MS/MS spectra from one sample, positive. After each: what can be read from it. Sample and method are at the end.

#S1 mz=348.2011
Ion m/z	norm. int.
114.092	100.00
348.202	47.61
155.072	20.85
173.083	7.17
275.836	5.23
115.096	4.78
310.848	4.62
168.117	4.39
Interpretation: Candidate ion formulas, none certain: C16H30NO7+, score 0.35. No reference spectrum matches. Eluted at 12 s.

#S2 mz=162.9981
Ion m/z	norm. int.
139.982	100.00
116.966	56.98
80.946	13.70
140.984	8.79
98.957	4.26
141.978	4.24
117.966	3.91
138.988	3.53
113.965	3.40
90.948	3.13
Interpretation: Reads as inorganic or metal-containing ion. Eluted at 14 s.

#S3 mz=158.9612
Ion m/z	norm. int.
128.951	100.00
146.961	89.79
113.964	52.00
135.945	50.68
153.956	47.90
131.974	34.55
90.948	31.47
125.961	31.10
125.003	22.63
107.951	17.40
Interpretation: Reads as inorganic or metal-containing ion. Eluted at 17 s.

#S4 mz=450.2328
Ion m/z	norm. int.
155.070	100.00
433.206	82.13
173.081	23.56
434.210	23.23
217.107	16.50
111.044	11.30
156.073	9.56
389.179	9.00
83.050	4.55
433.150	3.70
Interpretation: Mass differences fit NH3 to 433.206. [M+NH4]+ of C20H32O10, probably 1,4,7,14,17,20-hexaoxacyclohexacosane-8,13,21,26-tetrone, O=C1CCCCC(=O)OCCOCCOC(=O)CCCCC(=O)OCCOCCO1. Class: Carboxylic acids and derivatives. Eluted at 11 s.
Possible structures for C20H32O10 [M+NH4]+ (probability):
- 1,4,7,14,17,20-hexaoxacyclohexacosane-8,13,21,26-tetrone, O=C1CCCCC(=O)OCCOCCOC(=O)CCCCC(=O)OCCOCCO1 74%
- none of these 26%

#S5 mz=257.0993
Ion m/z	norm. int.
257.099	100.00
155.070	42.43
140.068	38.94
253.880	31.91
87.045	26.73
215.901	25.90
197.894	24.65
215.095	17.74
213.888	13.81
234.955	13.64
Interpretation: Best ion formula, uncertain: C10H18NaO6+. This ion alone may not settle the call. Much of the strong signal is not assigned to this ion. Eluted at 15 s.

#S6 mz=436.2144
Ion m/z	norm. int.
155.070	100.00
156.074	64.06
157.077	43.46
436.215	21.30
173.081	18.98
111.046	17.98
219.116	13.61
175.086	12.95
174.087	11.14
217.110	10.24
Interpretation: Likely magnesium adduct ion: MgC16H34N3O9+. Eluted at 4 s.

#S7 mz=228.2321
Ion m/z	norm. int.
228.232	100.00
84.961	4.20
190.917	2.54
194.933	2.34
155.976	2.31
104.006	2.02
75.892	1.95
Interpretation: Best ion formula, uncertain: C14H30NO+. This scan alone may not settle the call. Eluted at 11 s.

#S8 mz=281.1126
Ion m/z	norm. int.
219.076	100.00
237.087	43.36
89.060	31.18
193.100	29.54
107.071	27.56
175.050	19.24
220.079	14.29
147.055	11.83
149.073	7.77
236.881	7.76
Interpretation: Low-mass fragments fit 107.071 C4H11O3+, 89.060 C4H9O2+. Commonly read as 89.060 (polyethylene glycol unit), though other structures fit. Candidate ion formulas, none certain: C13H17N2O5+, score 0.24. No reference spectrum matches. Eluted at 9 s.

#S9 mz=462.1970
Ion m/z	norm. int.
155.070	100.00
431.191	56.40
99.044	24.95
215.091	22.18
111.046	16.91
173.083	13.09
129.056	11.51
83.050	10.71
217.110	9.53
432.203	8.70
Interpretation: Candidate ion formulas, none certain: C20H32NO11+, score 0.57. The first would be C20H28O11 as [M+NH4]+. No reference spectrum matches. Eluted at 5 s.

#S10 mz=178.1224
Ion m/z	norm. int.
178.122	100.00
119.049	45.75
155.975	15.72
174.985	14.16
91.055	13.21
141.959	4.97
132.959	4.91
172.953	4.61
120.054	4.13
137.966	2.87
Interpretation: Mass differences fit C3H9N to 119.049. Composition C11H16NO+; not identified further. This scan alone may not settle the call. Eluted at 12 s.

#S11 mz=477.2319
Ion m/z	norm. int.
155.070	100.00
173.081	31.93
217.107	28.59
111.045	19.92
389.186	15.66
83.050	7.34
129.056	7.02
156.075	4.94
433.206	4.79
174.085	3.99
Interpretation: C22H37O11+; most likely C22H36O11 as [M+H]+. No structure assigned. Eluted at 6 s.
Possible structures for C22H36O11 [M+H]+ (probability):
- O=C1CCCCC(=O)OCCOCCOC(=O)CCCCC(=O)OCCOCCOCCO1 (in silico) 20%
- none of these 80%

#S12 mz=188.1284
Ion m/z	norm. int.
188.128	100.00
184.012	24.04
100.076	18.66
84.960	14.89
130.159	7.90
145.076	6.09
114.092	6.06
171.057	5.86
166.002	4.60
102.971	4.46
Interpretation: Best ion formula, uncertain: C9H18NO3+. Eluted at 19 s.

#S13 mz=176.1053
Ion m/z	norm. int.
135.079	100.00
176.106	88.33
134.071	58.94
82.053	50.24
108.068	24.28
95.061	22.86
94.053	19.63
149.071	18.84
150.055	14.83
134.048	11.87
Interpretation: Best ion formula, uncertain: C11H14NO+. This scan alone may not settle the call. Eluted at 4 s.

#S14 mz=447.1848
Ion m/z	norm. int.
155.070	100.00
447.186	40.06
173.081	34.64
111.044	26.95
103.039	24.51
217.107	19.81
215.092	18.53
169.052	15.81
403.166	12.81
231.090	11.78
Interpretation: Candidate ion formulas, none certain: C20H31O11+, score 0.27. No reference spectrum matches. Eluted at 4 s.

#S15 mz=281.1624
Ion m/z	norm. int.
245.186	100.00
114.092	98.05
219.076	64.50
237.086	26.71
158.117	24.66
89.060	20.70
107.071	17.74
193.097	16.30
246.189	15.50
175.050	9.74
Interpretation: Mass differences fit HCl to 245.186. Low-mass fragments fit 107.071 C4H11O3+, 89.060 C4H9O2+. Commonly read as 89.060 (polyethylene glycol unit), though other structures fit. No confident formula. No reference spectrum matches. Eluted at 19 s.

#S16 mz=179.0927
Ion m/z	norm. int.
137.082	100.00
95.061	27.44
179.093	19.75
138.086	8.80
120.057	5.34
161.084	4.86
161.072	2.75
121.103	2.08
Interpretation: Mass differences fit C2H2O to 137.082. C8H11N4O+; most likely C8H10N4O as [M+H]+. No structure assigned. Eluted at 6 s.

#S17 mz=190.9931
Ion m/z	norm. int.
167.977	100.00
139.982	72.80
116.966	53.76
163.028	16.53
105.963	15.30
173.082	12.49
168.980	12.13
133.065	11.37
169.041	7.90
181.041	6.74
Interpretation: Reads as inorganic or metal-containing ion. Eluted at 13 s.

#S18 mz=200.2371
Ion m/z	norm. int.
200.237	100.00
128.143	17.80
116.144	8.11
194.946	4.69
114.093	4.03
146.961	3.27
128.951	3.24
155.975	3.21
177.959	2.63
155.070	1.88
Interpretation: Best ion formula, uncertain: C13H30N+. Class: Organonitrogen compounds. This scan alone may not settle the call. Eluted at 11 s.

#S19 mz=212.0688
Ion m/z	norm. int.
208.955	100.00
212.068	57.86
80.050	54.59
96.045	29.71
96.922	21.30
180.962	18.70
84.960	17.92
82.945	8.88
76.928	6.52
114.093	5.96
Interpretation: Composition C8H15KNO3+; not identified further. This ion alone may not settle the call. Eluted at 20 s.

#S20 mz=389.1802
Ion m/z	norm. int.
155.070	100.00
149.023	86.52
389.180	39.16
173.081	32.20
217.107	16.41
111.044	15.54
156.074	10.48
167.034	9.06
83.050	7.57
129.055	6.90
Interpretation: [M+H]+ of C18H28O9; best candidate, uncertain: 1,4,7,14,17-pentaoxacyclotricosane-8,13,18,23-tetrone, O=C1CCCCC(=O)OCCOC(=O)CCCCC(=O)OCCOCCO1. Eluted at 2 s.
Possible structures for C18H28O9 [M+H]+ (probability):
- 1,4,7,14,17-pentaoxacyclotricosane-8,13,18,23-tetrone, O=C1CCCCC(=O)OCCOC(=O)CCCCC(=O)OCCOCCO1 65%
- none of these 35%

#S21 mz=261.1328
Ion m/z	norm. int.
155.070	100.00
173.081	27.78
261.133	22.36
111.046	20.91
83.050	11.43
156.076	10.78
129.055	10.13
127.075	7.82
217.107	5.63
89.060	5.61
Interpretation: Likely magnesium adduct ion: MgC12H19N3O2+. Eluted at 3 s.

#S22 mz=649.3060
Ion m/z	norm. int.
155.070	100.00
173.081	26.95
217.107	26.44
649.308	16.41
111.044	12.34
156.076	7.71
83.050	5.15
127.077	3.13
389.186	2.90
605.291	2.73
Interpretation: Best ion formula, uncertain: C30H49O15+. Eluted at 4 s.
Possible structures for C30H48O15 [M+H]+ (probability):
- O=C1CCCCC(=O)OCCOCCOC(=O)CCCCC(=O)OCCOCCOC(=O)CCCCC(=O)OCCOCCO1 (in silico) 22%
- none of these 78%

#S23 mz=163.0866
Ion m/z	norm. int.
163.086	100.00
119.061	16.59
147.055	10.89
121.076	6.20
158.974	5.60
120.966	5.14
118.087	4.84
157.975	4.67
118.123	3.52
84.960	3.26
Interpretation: Mass differences fit C2H2O to 121.076. C9H11N2O+; most likely C9H10N2O as [M+H]+. No structure assigned. Eluted at 20 s.

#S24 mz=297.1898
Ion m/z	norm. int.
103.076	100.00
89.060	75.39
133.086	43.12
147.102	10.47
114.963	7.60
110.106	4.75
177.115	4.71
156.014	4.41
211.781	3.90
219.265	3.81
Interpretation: Main product ions: 103.076 C5H11O2+, 89.060 C4H9O2+. Tentatively hexaethylene glycol monomethyl ether, COCCOCCOCCOCCOCCOCCO or a related isomer (C13H28O7, [M+H]+). Class: Organooxygen compounds. Eluted at 4 s.
Possible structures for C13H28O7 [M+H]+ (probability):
- hexaethylene glycol monomethyl ether, COCCOCCOCCOCCOCCOCCO 44%
- none of these 56%

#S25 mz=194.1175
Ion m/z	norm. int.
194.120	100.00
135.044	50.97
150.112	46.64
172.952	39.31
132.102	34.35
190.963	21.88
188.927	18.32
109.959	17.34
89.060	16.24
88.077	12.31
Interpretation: Mass differences fit C3H9N to 135.044. Best ion formula, uncertain: C11H16NO2+. Eluted at 17 s.

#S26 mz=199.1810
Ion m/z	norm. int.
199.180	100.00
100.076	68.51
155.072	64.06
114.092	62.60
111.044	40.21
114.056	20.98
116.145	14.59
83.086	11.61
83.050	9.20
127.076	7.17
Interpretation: Best ion formula, uncertain: C11H23N2O+. This scan alone may not settle the call. Eluted at 6 s.

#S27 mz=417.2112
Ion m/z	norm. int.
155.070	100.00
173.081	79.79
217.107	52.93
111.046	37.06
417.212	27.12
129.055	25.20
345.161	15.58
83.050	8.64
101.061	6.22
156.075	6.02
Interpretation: C20H33O9+; most likely C20H32O9 as [M+H]+. No structure assigned. Eluted at 5 s.
Possible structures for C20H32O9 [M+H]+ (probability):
- O=C1CCCCC(=O)OCCOCCOC(=O)CCCCC(=O)OCCCCO1 (in silico) 12%
- CC1CCOC(=O)CCCCC(=O)OCCOCCOC(=O)CCCCC(=O)O1 (in silico) 3%
- none of these 85%

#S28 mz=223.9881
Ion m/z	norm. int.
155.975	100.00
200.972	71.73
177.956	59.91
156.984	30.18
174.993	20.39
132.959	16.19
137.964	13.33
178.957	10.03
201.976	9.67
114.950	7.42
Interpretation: Reads as inorganic or metal-containing ion. Eluted at 12 s.

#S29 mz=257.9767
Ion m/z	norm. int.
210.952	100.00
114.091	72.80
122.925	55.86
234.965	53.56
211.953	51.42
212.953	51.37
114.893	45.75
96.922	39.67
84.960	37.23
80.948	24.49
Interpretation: No confident formula. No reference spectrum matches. Eluted at 19 s.

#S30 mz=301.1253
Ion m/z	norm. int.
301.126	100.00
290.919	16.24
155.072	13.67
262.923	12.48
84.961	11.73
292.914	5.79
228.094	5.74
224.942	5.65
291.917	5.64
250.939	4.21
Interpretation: Best ion formula, uncertain: C12H22NaO7+. This scan alone may not settle the call. Eluted at 17 s.

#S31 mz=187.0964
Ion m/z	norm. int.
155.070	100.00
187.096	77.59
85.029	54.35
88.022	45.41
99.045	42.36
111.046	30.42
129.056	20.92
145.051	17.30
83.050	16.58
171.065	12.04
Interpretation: C9H15O4+; most likely C9H14O4 as [M+H]+. No structure assigned. Eluted at 5 s.
Possible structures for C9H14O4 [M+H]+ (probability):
- 4-(1-methoxyethoxy)-2,5-dimethylfuran-3-one, COC(C)OC1=C(C)OC(C)C1=O 16%
- none of these 84%

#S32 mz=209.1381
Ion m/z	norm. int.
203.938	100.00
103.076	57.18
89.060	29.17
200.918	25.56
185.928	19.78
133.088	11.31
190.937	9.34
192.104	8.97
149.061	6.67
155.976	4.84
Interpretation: Fragment formulas: 103.076 C5H11O2+, 89.060 C4H9O2+. Composition C9H21O5+; not identified further. Much of the strong signal is not assigned to this ion. Eluted at 16 s.

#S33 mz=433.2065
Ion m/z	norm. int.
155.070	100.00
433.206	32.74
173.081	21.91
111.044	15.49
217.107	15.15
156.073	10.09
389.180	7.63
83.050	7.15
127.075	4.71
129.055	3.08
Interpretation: Fragment formulas: 389.180 C18H29O9+, 217.107 C10H17O5+, 111.044 C6H7O2+, 83.050 C5H7O+. [M+H]+ of C20H32O10; best candidate, uncertain: 1,4,7,14,17,20-hexaoxacyclohexacosane-8,13,21,26-tetrone, O=C1CCCCC(=O)OCCOCCOC(=O)CCCCC(=O)OCCOCCO1. Class: Carboxylic acids and derivatives. Eluted at 2 s.
Possible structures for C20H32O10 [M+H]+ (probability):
- 1,4,7,14,17,20-hexaoxacyclohexacosane-8,13,21,26-tetrone, O=C1CCCCC(=O)OCCOCCOC(=O)CCCCC(=O)OCCOCCO1 67%
- none of these 33%

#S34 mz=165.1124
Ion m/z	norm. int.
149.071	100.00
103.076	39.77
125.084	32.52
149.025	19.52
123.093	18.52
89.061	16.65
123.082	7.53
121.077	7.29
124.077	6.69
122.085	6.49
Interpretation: Composition C7H17O4+; not identified further. Much of the strong signal is not assigned to this ion. Eluted at 7 s.

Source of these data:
Source: Homo sapiens
Mass spectrometer: Q Exactive
Study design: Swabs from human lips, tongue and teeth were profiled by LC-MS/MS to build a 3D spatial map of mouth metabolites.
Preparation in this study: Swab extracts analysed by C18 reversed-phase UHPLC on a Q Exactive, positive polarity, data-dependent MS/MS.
Method: C18 RP-UHPLC, Q Exactive, positive mode
Material: mouth swab
Title: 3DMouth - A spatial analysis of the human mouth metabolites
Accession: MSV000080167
